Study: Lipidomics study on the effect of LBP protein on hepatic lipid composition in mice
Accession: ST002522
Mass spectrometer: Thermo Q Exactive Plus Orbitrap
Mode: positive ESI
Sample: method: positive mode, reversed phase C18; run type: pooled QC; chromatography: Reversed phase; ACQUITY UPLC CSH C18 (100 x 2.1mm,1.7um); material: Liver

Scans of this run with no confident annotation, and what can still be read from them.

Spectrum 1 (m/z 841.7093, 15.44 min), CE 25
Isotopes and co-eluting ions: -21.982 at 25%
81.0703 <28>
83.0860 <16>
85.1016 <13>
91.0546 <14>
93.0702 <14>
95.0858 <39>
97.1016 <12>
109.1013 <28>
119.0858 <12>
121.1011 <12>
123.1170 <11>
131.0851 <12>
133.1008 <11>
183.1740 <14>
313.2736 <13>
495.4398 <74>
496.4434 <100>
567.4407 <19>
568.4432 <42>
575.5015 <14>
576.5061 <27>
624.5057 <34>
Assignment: Composition C53H94NO6+; not identified further. Likely class: Glycerolipids. The selected precursor is its M+1 isotope peak. (p = 0.98)

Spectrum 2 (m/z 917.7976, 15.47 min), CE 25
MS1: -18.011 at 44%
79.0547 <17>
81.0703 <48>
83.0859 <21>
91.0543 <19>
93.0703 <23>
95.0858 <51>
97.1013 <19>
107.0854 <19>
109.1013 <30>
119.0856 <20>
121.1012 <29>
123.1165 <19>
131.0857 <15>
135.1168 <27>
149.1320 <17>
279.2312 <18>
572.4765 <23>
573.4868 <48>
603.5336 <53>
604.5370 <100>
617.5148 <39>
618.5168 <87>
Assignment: Tentative composition C57H106NO7+. The selected precursor is its M+1 isotope peak. (p = 0.79)

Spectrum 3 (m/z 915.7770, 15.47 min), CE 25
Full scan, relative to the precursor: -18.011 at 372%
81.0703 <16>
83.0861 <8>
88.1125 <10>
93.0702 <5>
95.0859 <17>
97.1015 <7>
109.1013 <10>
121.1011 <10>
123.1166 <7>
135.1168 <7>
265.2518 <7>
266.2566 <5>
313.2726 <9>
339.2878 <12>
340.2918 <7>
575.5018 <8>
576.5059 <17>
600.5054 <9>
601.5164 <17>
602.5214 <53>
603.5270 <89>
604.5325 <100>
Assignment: Small ions: 135.1168 C10H15+, 123.1166 C9H15+, 121.1011 C9H13+, 109.1013 C8H13+, 97.1015 C7H13+, 95.0859 C7H11+, 93.0702 C7H9+, 88.1125 C5H14N+, 83.0861 C6H11+, 81.0703 C6H9+. No confident formula. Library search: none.

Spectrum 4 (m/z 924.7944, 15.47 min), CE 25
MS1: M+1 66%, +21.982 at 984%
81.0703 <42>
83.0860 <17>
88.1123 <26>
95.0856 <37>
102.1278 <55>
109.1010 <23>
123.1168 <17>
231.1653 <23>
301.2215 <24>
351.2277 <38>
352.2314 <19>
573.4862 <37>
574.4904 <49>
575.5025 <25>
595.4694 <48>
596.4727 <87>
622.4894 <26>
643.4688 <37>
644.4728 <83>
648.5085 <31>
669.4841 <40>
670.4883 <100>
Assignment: Tentative composition C59H104NO6+. The selected precursor is its M+2 isotope peak.

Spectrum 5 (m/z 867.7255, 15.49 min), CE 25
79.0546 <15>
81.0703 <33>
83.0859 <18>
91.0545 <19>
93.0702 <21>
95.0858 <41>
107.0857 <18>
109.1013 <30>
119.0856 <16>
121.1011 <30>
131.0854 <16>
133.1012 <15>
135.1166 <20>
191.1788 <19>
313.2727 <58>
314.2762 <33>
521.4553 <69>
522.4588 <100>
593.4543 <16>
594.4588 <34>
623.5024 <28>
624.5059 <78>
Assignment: Composition C55H96NO6+; not identified further. Likely class: Glycerolipids. The selected precursor is its M+1 isotope peak. (p = 0.98)

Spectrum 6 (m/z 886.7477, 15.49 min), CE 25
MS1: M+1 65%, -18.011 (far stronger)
81.0703 <6> = C6H9+
83.0860 <3>
85.1015 <2>
88.1124 <2>
93.0703 <1>
95.0858 <7> = C7H11+
97.1014 <2>
107.0857 <1>
109.1012 <4>
121.1013 <2>
123.1168 <3>
133.1011 <1>
135.1163 <2>
137.1319 <2>
143.8683 <1>
161.1321 <1>
217.1938 <1>
239.2360 <3>
263.2366 <3>
313.2707 <1>
575.5018 <100> = C35H68NaO4+
613.4794 <2>
Assignment: Tentative composition C53H101NNaO7+. This ion alone may not settle the call. (p = 0.60)

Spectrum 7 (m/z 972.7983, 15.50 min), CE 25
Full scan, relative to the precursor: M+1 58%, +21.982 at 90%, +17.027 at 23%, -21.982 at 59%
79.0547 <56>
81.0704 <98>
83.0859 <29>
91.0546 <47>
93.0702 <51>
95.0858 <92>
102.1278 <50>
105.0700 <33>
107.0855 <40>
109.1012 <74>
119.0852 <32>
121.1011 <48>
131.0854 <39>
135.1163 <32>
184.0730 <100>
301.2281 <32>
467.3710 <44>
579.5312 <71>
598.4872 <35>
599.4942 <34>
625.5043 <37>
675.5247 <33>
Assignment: Small ions: 131.0854 C10H11+, 121.1011 C9H13+, 119.0852 C9H11+, 109.1012 C8H13+, 107.0855 C8H11+, 105.0700 C8H9+, 102.1278 C6H16N+, 95.0858 C7H11+, 93.0702 C7H9+, 91.0546 C7H7+, 83.0859 C6H11+, 81.0704 C6H9+, 79.0547 C6H7+. Often a marker: 91.0546 (benzyl or tropylium); isomers are possible. No confident formula. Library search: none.

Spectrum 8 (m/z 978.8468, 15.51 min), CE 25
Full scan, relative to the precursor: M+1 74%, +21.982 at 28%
102.1279 <100> = C6H16N+
Assignment: Composition C63H112NO6+; not identified further. This scan alone may not settle the call. (p = 0.90)

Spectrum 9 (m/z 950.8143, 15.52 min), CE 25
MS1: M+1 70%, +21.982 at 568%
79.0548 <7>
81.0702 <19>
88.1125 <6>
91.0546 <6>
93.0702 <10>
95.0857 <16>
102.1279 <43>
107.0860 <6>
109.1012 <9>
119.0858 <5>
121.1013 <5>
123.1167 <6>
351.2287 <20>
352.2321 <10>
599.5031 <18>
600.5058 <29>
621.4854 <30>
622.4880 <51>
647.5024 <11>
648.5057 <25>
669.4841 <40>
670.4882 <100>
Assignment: Tentative composition C61H108NO6+. This spectrum alone may not be enough to confirm it.

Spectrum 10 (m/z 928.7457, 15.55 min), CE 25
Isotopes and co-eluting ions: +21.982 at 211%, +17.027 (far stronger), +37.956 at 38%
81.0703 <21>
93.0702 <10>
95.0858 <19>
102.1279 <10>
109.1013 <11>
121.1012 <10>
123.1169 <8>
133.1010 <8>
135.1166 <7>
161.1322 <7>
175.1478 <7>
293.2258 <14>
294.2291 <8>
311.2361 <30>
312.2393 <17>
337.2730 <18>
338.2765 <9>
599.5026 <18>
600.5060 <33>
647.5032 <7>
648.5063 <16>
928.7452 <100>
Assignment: Small ions: 161.1322 C12H17+, 135.1166 C10H15+, 133.1010 C10H13+, 123.1169 C9H15+, 121.1012 C9H13+, 109.1013 C8H13+, 102.1279 C6H16N+, 95.0858 C7H11+, 93.0702 C7H9+, 81.0703 C6H9+. No confident formula. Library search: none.

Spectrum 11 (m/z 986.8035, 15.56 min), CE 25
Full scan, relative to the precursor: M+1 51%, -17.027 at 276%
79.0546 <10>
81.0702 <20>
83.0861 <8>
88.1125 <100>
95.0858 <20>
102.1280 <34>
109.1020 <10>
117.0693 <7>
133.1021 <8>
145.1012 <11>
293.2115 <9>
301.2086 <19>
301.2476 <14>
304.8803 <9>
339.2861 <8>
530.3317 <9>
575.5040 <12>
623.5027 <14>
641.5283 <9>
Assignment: Small ions: 145.1012 C11H13+, 133.1021 C10H13+, 109.1020 C8H13+, 102.1280 C6H16N+, 95.0858 C7H11+, 88.1125 C5H14N+, 83.0861 C6H11+, 81.0702 C6H9+, 79.0546 C6H7+. No confident formula. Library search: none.

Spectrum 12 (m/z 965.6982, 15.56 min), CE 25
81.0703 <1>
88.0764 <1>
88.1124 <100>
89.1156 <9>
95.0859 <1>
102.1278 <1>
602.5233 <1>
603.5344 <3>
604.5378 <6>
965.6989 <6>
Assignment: Composition C61H98KO6+; not identified further. This ion alone may not settle the call. Some main peaks are unassigned, so the spectrum may be mixed. The spectrum may be mixed.

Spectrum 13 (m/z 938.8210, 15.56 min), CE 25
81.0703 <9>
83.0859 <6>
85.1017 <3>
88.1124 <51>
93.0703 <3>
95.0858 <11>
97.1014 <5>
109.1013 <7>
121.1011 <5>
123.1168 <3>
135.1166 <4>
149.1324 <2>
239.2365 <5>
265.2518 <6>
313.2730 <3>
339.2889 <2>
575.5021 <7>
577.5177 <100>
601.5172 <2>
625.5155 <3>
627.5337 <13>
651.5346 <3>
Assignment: Small ions: 109.1013 C8H13+, 95.0858 C7H11+, 88.1124 C5H14N+, 83.0859 C6H11+, 81.0703 C6H9+. No confident formula. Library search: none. The spectrum may be mixed.

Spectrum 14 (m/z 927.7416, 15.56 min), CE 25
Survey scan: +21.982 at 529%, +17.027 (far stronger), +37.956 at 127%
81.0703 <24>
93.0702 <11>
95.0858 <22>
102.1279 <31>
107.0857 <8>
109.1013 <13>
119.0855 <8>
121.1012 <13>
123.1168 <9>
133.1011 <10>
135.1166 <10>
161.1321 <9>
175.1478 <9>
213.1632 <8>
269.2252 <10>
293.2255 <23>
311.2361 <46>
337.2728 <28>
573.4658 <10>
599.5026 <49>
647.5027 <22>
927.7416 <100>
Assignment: Small ions: 161.1321 C12H17+, 135.1166 C10H15+, 133.1011 C10H13+, 123.1168 C9H15+, 121.1012 C9H13+, 119.0855 C9H11+, 109.1013 C8H13+, 107.0857 C8H11+, 102.1279 C6H16N+, 95.0858 C7H11+, 93.0702 C7H9+, 81.0703 C6H9+. No confident formula. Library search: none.

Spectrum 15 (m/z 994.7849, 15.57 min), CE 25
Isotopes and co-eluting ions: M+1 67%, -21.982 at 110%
79.0547 <20> = C6H7+
81.0703 <38> = C6H9+
91.0546 <30> = C7H7+
93.0702 <24> = C7H9+
95.0858 <34> = C7H11+
105.0700 <21> = C8H9+
107.0857 <17> = C8H11+
109.1013 <17> = C8H13+
117.0699 <15> = C9H9+
119.0856 <23> = C9H11+
121.1012 <20> = C9H13+
123.1168 <12> = C9H15+
131.0854 <22> = C10H11+
133.1010 <19> = C10H13+
135.1167 <14> = C10H15+
145.1009 <15> = C11H13+
159.1165 <12> = C12H15+
171.1167 <11> = C13H15+
337.2728 <14> = C19H38NaO3+
647.5031 <67>
649.5181 <100>
697.5178 <16>
Assignment: Tentative composition C63H105NNaO6+. This ion alone may not settle the call. (p = 0.76)

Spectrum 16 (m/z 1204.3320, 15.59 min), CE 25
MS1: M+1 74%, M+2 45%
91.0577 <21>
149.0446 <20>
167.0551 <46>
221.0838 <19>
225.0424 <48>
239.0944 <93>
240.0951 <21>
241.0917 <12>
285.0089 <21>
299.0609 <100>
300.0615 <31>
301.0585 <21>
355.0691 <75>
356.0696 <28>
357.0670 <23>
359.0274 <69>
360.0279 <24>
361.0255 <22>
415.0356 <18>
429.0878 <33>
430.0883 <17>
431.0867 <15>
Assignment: Reads as siloxane background ion. (p = 0.95)

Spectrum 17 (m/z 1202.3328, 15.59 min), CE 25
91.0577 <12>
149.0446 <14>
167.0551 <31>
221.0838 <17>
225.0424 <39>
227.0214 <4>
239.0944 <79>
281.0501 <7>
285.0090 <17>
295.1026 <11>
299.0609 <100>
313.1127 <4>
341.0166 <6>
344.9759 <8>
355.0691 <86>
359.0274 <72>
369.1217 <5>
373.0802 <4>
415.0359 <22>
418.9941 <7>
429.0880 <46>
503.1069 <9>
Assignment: Reads as siloxane background ion. (p = 0.95)

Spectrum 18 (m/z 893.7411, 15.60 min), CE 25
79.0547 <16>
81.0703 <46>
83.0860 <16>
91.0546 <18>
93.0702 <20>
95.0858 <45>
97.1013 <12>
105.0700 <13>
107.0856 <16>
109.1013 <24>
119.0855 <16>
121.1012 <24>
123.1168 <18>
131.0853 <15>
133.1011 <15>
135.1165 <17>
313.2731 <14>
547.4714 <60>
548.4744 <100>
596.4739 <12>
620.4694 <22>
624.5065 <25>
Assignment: Composition C57H98NO6+; not identified further. Likely class: Glycerolipids. The selected precursor is its M+1 isotope peak. (p = 0.96)

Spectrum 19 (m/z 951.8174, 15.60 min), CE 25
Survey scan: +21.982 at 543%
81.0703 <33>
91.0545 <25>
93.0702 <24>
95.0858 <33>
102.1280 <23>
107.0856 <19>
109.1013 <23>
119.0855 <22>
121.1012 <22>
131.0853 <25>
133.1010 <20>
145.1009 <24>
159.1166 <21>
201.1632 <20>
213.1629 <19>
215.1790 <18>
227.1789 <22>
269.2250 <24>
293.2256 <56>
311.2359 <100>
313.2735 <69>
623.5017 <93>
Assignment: Small ions: 159.1166 C12H15+, 145.1009 C11H13+, 133.1010 C10H13+, 131.0853 C10H11+, 121.1012 C9H13+, 119.0855 C9H11+, 109.1013 C8H13+, 107.0856 C8H11+, 102.1280 C6H16N+, 95.0858 C7H11+, 93.0702 C7H9+, 91.0545 C7H7+, 81.0703 C6H9+. Often a marker: 91.0545 (benzyl or tropylium); isomers are possible. No confident formula. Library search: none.

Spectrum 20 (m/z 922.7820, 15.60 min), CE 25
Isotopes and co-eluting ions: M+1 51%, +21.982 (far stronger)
79.0547 <22> = C6H7+
81.0703 <77> = C6H9+
83.0860 <24> = C6H11+
91.0547 <23> = C7H7+
93.0701 <36> = C7H9+
95.0858 <66> = C7H11+
107.0857 <23> = C8H11+
109.1014 <39> = C8H13+
121.1010 <34> = C9H13+
123.1167 <24> = C9H15+
135.1167 <31> = C10H15+
149.1321 <21> = C11H17+
577.5156 <31>
598.4899 <50>
599.4946 <56> = C38H65NO4+•
600.5066 <44>
601.5100 <36> = C38H67NO4+•
623.5003 <26>
624.5059 <77>
625.5100 <100> = C40H67NO4+•
626.5204 <43>
627.5256 <48> = C40H69NO4+•
Assignment: Tentative composition C59H104NO6+. Likely class: Glycerolipids. (p = 0.87)

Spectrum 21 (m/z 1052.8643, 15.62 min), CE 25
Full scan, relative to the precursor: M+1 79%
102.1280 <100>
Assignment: Tentative composition C69H114NO6+. This scan alone may not settle the call. (p = 0.73)

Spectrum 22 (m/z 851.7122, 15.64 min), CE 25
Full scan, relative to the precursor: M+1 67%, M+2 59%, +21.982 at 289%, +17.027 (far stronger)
81.0703 <22> = C6H9+
95.0858 <25> = C7H11+
102.1279 <17>
109.1013 <15> = C8H13+
121.1012 <11> = C9H13+
133.1010 <11> = C10H13+
147.1165 <14> = C11H15+
161.1321 <29> = C12H17+
175.1478 <19> = C13H19+
241.1946 <29> = C18H25+
259.2052 <62> = C18H27O+
269.2256 <13>
287.2362 <25>
313.2740 <26> = C19H37O3+
337.2729 <19> = C21H37O3+
521.4353 <10> = C36H57O2+
547.4714 <15> = C35H63O4+
571.4709 <15> = C37H63O4+
575.5024 <40> = C37H67O4+
595.4714 <35> = C39H63O4+
833.7000 <12> = C55H93O5+
851.7105 <100> = C55H95O6+ (precursor)
Assignment: Likely formula C55H94O6 ([M+H]+, ion C55H95O6+). Likely class: Glycerolipids. (p = 0.86)
